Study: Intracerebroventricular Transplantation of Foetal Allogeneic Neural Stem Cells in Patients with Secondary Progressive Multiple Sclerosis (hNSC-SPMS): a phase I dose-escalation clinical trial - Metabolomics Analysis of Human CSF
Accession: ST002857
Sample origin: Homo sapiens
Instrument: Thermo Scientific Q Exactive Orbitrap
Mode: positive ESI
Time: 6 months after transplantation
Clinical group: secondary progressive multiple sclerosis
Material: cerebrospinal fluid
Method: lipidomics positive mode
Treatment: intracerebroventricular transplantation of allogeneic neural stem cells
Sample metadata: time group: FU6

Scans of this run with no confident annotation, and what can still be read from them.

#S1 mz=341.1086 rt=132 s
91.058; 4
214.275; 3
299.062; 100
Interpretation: Likely siloxane background ion. A better scan would help confirm this.

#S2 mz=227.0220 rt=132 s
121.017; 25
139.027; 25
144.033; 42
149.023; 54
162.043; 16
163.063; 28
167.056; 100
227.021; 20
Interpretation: Likely siloxane background ion.

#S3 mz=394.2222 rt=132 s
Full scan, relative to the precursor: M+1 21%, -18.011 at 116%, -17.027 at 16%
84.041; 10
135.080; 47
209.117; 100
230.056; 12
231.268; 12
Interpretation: [M+NH4]+ of C21H28O6, probably Bisphenol A bis(2,3-dihydroxypropyl) ether, CC(C)(c1ccc(OCC(O)CO)cc1)c1ccc(OCC(O)CO)cc1.
Possible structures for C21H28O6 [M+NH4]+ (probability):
Bisphenol A bis(2,3-dihydroxypropyl) ether, CC(C)(c1ccc(OCC(O)CO)cc1)c1ccc(OCC(O)CO)cc1, p=89%
other, p=11%
Peak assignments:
209.117 C12H17O3+ from *C(C)(C)c1ccc(OCC(O)CO)cc1
135.080 C9H11O+

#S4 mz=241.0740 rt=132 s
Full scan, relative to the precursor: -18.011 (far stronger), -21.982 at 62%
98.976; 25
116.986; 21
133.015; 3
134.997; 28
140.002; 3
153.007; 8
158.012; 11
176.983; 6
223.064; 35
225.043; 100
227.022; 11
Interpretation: Likely siloxane background ion.

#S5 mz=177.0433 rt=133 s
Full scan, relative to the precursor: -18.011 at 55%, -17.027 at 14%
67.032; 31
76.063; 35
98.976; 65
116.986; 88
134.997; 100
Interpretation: Reads as calcium adduct ion (CaC5H13O4+). A better scan would help confirm this.

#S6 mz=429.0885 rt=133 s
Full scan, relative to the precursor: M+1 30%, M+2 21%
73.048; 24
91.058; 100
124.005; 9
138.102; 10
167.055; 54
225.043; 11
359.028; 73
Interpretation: Likely siloxane background ion.

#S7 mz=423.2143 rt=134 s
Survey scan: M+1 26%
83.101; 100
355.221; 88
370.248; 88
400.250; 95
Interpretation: Best ion formula, uncertain: C24H32NaO5+. Another ion of the same compound would help confirm this. Some main peaks are unassigned, so the spectrum may be mixed.

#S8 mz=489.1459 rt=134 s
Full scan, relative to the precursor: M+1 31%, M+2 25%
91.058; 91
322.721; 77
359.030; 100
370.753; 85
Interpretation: Likely siloxane background ion. A better scan would help confirm this.

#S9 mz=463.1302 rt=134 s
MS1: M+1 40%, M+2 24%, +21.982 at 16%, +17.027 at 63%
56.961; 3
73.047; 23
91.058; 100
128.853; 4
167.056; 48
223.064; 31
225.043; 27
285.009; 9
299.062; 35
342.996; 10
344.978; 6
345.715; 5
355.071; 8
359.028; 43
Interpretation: Best ion formula, uncertain: C23H22F3N2O3S+.
Peak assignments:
359.028 C17H9F2N2O3S+
91.058 C4H11S+

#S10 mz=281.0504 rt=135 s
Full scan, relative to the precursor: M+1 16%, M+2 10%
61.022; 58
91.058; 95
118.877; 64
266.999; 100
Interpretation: Likely siloxane background ion. A better scan would help confirm this.

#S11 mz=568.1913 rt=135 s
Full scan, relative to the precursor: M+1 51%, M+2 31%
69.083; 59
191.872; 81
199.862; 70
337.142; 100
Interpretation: Likely siloxane background ion. A better scan would help confirm this.

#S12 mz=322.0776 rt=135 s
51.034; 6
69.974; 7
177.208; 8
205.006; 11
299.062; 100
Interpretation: Likely siloxane background ion. A better scan would help confirm this.

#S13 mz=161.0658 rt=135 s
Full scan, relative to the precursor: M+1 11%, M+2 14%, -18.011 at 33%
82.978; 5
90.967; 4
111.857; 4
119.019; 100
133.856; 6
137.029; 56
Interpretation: Reads as magnesium adduct ion (MgC5H13O4+). A better scan would help confirm this.

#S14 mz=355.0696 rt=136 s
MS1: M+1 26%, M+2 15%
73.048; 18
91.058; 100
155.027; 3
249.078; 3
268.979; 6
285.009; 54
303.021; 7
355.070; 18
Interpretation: Likely siloxane background ion.

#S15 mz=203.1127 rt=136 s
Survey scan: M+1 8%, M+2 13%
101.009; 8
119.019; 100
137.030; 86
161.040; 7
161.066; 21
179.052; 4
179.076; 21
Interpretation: Reads as magnesium adduct ion (MgC8H19O4+).

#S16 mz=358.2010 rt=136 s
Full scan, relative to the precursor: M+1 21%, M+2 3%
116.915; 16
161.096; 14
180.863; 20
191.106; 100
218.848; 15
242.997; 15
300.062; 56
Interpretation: [M+NH4]+ of C21H24O4; best candidate, uncertain: Bisphenol A diglycidyl ether, CC(C)(c1ccc(OCC2CO2)cc1)c1ccc(OCC2CO2)cc1. Some main peaks are unassigned, so the spectrum may be mixed.
